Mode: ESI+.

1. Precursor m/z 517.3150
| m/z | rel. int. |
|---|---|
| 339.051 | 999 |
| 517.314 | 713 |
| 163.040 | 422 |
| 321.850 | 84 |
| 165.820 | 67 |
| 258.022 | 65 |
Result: Ion formula probably C28H46NaO7+. Another ion of the same compound would help confirm this. Observed at 146 s.

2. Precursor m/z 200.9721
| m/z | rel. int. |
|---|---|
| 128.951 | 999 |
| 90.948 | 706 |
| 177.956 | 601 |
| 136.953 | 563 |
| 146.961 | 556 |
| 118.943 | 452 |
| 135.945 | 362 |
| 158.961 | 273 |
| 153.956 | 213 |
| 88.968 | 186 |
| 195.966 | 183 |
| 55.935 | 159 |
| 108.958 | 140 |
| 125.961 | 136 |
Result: Reads as inorganic or metal-containing ion. (p = 0.80). Observed at 155 s.

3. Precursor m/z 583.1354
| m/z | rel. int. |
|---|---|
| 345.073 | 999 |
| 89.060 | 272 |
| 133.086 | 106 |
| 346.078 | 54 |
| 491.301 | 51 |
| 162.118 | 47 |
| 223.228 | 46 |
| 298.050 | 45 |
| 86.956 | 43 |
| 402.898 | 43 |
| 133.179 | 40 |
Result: Low-mass fragments fit 133.086 C6H13O3+, 89.060 C4H9O2+. Commonly read as 89.060 (polyethylene glycol unit), though other structures fit. Observed at 371 s.

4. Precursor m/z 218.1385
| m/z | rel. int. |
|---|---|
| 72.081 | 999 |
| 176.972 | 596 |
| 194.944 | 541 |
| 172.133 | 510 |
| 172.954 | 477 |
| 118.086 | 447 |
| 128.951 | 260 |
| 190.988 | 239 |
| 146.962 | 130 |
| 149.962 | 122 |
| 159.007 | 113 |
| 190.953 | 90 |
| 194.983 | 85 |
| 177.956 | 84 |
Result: Ion formula probably C10H20NO4+. This spectrum alone may not be enough to confirm it. Some main peaks are unassigned, so the spectrum may be mixed. Observed at 76 s.

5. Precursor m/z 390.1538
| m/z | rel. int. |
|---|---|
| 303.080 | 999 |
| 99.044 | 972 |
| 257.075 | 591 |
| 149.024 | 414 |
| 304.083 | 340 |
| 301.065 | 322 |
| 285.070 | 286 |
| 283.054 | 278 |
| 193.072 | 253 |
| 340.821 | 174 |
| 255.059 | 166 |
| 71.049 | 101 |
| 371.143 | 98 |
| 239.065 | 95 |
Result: Low-mass fragments fit 99.044 C5H7O2+, 71.049 C4H7O+. Observed at 299 s.

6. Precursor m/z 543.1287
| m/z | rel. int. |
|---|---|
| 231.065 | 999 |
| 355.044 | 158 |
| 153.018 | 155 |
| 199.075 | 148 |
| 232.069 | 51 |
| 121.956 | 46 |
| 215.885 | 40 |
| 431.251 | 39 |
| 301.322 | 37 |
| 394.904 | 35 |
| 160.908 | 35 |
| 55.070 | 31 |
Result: Tentatively O=C1Oc2cc(O)cc(O)c2C(c2ccc(O)cc2)C1C1C(=O)Oc2cc(O)cc(O)c2C1c1ccc(O)cc1 (C30H22O10, [M+H]+). Likely class: Neoflavonoids. (p = 0.52). Observed at 267 s.
Peaks:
  355.044 = C18H11O8+
  231.065 = C13H11O4+
  199.075 = C13H11O2+
  153.018 = C7H5O4+
Chance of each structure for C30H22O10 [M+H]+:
  O=C1Oc2cc(O)cc(O)c2C(c2ccc(O)cc2)C1C1C(=O)Oc2cc(O)cc(O)c2C1c1ccc(O)cc1: 0.52
  Chamaejasmin, O=C1c2c(O)cc(O)cc2OC(c2ccc(O)cc2)C1C1C(=O)c2c(O)cc(O)cc2OC1c1ccc(O)cc1: 0.04
  something else: 0.44

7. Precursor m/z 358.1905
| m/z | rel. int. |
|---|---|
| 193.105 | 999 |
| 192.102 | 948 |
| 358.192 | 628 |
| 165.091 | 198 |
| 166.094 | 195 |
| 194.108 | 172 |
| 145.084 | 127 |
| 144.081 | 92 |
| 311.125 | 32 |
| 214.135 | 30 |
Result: Low-mass fragments fit 144.081 C10H10N+. Observed at 132 s.

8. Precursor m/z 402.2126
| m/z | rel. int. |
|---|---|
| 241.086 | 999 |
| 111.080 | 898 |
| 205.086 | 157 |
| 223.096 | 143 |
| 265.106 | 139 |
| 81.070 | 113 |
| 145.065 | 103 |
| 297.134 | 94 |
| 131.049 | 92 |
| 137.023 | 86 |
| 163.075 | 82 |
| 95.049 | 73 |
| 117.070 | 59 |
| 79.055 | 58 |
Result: Ion C19H32NO8+, likely [M+NH4]+ of C19H28O8; structure open. Likely class: Carboxylic acids and derivatives. (p = 0.99). Observed at 217 s.
Peaks:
  297.134 = C15H21O6+
  223.096 = C12H15O4+
  205.086 = C12H13O3+
  163.075 = C10H11O2+
  145.065 = C10H9O+
  137.023 = C7H5O3+
  131.049 = C9H7O+
  117.070 = C9H9+
  111.080 = C7H11O+
  95.049 = C6H7O+
  81.070 = C6H9+
  79.055 = C6H7+
Chance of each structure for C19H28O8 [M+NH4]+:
  CCCC(=O)OC(C=CC(OC)C(O)C1CC=CC(=O)O1)C(C)OC(C)=O (in silico): 0.17
  CCCC(=O)OC(C)C(C=CC(OC)C(O)C1CC=CC(=O)O1)OC(C)=O (in silico): 0.03
  something else: 0.80

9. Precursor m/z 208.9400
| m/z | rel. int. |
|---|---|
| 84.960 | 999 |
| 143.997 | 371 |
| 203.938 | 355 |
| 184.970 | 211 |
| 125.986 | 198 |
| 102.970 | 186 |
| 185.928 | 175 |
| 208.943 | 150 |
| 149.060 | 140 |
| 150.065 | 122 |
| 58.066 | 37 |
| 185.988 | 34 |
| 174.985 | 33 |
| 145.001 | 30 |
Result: Reads as inorganic or metal-containing ion. (p = 0.80). Observed at 210 s.

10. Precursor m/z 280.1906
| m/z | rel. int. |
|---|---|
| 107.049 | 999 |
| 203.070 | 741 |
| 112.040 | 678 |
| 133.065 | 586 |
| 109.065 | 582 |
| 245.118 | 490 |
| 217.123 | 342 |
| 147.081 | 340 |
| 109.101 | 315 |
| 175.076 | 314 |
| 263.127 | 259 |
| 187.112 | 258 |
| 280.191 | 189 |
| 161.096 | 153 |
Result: Low-mass fragments fit 112.040 C5H6NO2+, 109.101 C8H13+, 109.065 C7H9O+, 107.049 C7H7O+. Observed at 241 s.

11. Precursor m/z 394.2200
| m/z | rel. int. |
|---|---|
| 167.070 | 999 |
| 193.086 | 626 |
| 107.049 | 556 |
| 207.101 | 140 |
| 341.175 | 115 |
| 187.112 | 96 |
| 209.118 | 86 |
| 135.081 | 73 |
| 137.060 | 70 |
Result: Tentatively Diarylcomosol III, COc1cc(CCC(O)CC(O)CCc2ccc(O)cc2)cc(OC)c1O (C21H28O6, [M+NH4]+). Likely class: Diarylheptanoids. (p = 0.65). Observed at 248 s.
Peaks:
  341.175 = C21H25O4+ loss of 2 H2O + NH3
  209.118 = C12H17O3+
  207.101 = C12H15O3+
  193.086 = C11H13O3+
  187.112 = C13H15O+
  167.070 = C9H11O3+
  137.060 = C8H9O2+
  135.081 = C9H11O+
  107.049 = C7H7O+
Chance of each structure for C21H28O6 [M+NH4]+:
  Diarylcomosol III, COc1cc(CCC(O)CC(O)CCc2ccc(O)cc2)cc(OC)c1O: 0.65
  something else: 0.35

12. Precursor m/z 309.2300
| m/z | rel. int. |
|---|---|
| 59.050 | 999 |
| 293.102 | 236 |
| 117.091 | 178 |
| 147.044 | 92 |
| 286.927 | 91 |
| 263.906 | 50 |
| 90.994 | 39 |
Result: Low-mass fragments fit 117.091 C6H13O2+, 59.050 C3H7O+. Observed at 153 s.

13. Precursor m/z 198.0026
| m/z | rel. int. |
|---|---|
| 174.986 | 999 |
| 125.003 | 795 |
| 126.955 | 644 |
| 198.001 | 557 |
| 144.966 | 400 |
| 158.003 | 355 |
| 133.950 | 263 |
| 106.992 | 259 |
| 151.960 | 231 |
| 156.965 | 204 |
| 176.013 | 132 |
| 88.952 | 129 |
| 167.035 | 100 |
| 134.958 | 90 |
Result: Reads as inorganic or metal-containing ion. (p = 0.80). Observed at 97 s.

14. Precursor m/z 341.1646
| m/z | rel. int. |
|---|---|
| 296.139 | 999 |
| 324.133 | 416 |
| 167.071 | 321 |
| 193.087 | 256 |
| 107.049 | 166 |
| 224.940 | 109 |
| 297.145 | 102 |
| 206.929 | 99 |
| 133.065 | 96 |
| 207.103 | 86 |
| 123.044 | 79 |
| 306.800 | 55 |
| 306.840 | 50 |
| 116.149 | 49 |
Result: Low-mass fragments fit 167.071 C9H11O3+, 123.044 C7H7O2+, 107.049 C7H7O+. Observed at 236 s.

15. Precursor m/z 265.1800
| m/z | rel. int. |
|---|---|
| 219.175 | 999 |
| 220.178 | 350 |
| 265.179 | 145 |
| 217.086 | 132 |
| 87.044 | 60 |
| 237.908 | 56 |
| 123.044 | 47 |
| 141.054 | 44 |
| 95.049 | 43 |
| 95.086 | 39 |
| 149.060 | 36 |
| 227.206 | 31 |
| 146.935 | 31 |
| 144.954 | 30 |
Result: Ion formula probably C16H25O3+. (p = 0.77). Observed at 332 s.
Peaks:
  265.179 = C16H25O3+ precursor
  219.175 = C15H23O+ loss of CH2O2
  141.054 = C7H9O3+
  123.044 = C7H7O2+
  95.049 = C6H7O+
  87.044 = C4H7O2+

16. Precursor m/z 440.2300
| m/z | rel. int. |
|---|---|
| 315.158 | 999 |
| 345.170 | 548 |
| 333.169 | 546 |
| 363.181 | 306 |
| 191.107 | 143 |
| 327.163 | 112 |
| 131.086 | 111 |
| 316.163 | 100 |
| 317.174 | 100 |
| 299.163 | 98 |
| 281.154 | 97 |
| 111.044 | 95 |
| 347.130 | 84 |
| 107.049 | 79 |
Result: Ion formula probably C22H34NO8+. (p = 0.59). Observed at 374 s.
Peaks:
  363.181 = C20H27O6+ loss of C2H7NO2
  345.170 = C20H25O5+ loss of C2H9NO3
  333.169 = C19H25O5+
  317.174 = C19H25O4+
  315.158 = C19H23O4+
  299.163 = C19H23O3+
  281.154 = C19H21O2+
  191.107 = C12H15O2+
  131.086 = C10H11+
  111.044 = C6H7O2+
  107.049 = C7H7O+

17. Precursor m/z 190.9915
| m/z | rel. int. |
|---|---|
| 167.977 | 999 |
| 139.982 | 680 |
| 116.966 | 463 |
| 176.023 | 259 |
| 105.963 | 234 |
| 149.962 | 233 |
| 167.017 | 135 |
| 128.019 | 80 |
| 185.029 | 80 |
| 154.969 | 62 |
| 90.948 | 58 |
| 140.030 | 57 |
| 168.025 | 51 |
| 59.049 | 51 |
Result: Reads as inorganic or metal-containing ion. (p = 0.80). Observed at 357 s.

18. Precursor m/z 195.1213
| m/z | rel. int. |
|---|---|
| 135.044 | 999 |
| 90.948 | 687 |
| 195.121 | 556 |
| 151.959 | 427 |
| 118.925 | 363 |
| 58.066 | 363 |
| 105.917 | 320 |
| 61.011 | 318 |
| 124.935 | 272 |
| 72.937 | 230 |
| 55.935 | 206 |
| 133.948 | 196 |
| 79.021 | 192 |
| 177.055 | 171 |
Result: Ion formula probably C11H16NO2+. The selected precursor is its M+1 isotope peak. Observed at 67 s.

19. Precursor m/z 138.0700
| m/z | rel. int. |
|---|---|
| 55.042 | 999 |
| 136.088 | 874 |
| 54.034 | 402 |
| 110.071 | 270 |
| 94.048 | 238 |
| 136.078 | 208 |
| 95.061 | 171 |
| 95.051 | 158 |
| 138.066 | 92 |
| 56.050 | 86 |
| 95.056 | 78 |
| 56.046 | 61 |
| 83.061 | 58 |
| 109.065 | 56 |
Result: No confident match or formula. Observed at 44 s.

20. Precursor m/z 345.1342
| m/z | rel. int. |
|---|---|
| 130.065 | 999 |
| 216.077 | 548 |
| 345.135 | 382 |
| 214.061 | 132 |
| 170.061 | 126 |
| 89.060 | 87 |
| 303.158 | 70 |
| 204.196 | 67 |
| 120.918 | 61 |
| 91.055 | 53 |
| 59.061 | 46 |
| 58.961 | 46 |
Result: Tentatively Glyantrypine, O=C1NCc2nc3ccccc3c(=O)n2C1Cc1c[nH]c2ccccc12 or a related isomer (C20H16N4O2, [M+H]+). Likely class: Diazanaphthalenes. (p = 0.50). Observed at 304 s.
Peaks:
  345.135 = C20H17N4O2+ precursor
  216.077 = C11H10N3O2+
  214.061 = C11H8N3O2+
  170.061 = C11H8NO+
  130.065 = C9H8N+
  91.055 = C7H7+
  59.061 = C2H7N2+
Chance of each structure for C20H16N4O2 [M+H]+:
  Glyantrypine, O=C1NCc2nc3ccccc3c(=O)n2C1Cc1c[nH]c2ccccc12: 0.26
  O=C1Cn2c(nc3ccccc3c2=O)C(Cc2c[nH]c3ccccc23)N1: 0.06
  O=C1NCc2nc3ccccc3c(=O)n2C1Cc1cc2ccccc2[nH]1: 0.04
  something else: 0.64

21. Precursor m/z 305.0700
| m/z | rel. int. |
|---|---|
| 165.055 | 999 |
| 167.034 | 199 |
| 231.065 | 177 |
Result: Formula candidates: C13H13N4O3S+, score 0.60. The first would be C13H12N4O3S as [M+H]+. Observed at 353 s.

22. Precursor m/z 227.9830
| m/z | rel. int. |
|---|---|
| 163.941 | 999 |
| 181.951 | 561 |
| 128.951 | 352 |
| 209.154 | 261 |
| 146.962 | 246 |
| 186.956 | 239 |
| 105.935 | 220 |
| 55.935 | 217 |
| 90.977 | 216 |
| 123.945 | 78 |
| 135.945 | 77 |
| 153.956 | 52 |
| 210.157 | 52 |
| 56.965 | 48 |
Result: Reads as inorganic or metal-containing ion. (p = 0.80). Observed at 302 s.

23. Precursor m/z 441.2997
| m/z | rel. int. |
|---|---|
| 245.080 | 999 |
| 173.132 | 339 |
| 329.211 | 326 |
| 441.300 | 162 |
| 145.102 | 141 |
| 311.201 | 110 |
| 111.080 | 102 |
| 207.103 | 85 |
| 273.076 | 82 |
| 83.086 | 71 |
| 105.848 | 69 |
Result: Ion formula probably C28H41O4+. (p = 0.87). Observed at 145 s.
Peaks:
  441.300 = C28H41O4+ precursor
  329.211 = C21H29O3+
  311.201 = C21H27O2+
  245.080 = C14H13O4+
  173.132 = C13H17+
  145.102 = C11H13+
  111.080 = C7H11O+
  83.086 = C6H11+

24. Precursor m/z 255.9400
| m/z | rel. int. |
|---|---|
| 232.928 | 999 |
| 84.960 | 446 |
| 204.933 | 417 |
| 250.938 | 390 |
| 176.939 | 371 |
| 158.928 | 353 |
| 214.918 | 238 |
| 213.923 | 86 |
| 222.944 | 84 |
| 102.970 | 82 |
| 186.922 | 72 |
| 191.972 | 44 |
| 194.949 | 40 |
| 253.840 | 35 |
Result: Reads as inorganic or metal-containing ion. (p = 0.80). Observed at 310 s.

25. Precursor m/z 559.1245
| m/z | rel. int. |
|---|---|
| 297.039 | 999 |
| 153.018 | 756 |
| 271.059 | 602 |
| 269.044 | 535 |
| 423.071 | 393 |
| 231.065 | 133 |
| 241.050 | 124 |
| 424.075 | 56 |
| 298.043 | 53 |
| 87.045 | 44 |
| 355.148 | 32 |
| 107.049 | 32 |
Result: Likely Garcinia biflavonoid 1, O=C1c2c(O)cc(O)c(C3C(=O)c4c(O)cc(O)cc4OC3c3ccc(O)cc3)c2OC(c2ccc(O)cc2)C1O or a close isomer (C30H22O11, [M+H]+). Likely class: Flavonoids. (p = 0.74). Observed at 312 s.
Peaks:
  423.071 = C22H15O9+
  297.039 = C16H9O6+
  271.059 = C15H11O5+
  269.044 = C15H9O5+
  241.050 = C14H9O4+
  231.065 = C13H11O4+
  153.018 = C7H5O4+
  87.045 = C4H7O2+
Chance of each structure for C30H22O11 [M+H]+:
  Garcinia biflavonoid 1, O=C1c2c(O)cc(O)c(C3C(=O)c4c(O)cc(O)cc4OC3c3ccc(O)cc3)c2OC(c2ccc(O)cc2)C1O: 0.27
  O=C1CC(c2ccc(O)c(O)c2)Oc2c1c(O)cc(O)c2C1C(=O)c2c(O)cc(O)cc2OC1c1ccc(O)cc1: 0.16
  O=C1c2c(O)cc(O)cc2OC(c2ccc(O)cc2)C1c1c(O)cc2c(c1O)C(=O)C(O)(Cc1ccc(O)cc1)O2: 0.04
  O=C(C(O)=Cc1ccc(O)cc1)c1c(O)cc(O)c(C2C(=O)c3c(O)cc(O)cc3OC2c2ccc(O)cc2)c1O: 0.03
  something else: 0.50

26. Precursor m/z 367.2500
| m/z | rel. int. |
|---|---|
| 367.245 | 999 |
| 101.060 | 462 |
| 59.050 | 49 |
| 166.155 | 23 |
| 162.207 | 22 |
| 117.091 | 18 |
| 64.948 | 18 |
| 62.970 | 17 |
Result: Low-mass fragments fit 101.060 C5H9O2+, 59.050 C3H7O+. Formula candidates: C18H39O5S+, score 0.25. Observed at 316 s.

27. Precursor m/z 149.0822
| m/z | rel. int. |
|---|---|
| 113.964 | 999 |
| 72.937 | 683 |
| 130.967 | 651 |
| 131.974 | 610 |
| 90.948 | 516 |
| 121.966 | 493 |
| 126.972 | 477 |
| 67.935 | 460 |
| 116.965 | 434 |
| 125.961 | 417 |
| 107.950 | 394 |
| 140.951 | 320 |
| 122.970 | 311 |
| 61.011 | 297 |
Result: Ion formula probably C7H9N4+. Some main peaks are unassigned, so the spectrum may be mixed. Observed at 47 s.

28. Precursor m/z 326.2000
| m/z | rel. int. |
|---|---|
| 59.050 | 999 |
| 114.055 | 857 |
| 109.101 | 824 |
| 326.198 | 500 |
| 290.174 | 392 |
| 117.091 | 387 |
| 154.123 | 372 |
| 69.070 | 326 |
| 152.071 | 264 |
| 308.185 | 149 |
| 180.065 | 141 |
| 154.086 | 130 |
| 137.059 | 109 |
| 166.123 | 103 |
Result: Low-mass fragments fit 166.123 C10H16NO+, 154.123 C9H16NO+, 117.091 C6H13O2+, 114.055 C5H8NO2+, 109.101 C8H13+, 69.070 C5H9+, 59.050 C3H7O+. Formula candidates: C14H32NO5S+, score 0.22. Observed at 174 s.

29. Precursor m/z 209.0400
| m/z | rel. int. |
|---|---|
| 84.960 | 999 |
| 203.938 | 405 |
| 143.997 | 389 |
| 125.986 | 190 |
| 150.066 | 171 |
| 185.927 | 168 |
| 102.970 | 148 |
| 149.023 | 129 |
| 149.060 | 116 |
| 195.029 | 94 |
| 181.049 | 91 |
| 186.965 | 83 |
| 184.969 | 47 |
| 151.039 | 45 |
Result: Likely calcium adduct ion: CaC5H15NO3S+. (p = 0.68). Observed at 328 s.

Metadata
MS platform: Q-Exactive plus
Sample: run type: standard; dose: concentration level 2; method: MS1 resolution 17K, TOP8; material: NIH standard mixture
Study: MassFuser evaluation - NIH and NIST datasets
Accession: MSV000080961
